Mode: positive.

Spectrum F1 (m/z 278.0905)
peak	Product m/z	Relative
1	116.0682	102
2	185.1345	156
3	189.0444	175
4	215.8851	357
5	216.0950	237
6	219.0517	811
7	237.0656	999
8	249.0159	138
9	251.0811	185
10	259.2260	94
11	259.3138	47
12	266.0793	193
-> Ion formula probably C16H12N3O2+. Another ion of the same compound would help confirm this. Much of the strong signal is not assigned to this ion. Retention 1.0 min.

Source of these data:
Organism: Homo sapiens
Instrument: maXis
Study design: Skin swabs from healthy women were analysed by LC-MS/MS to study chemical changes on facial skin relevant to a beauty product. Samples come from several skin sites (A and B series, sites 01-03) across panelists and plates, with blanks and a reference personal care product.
Material: facial skin swab
Method: C18 reverse phase, ESI positive, maXis
Extract: ethanol-water 1:1
Clinical group: healthy
Project: Shiseido skin samples
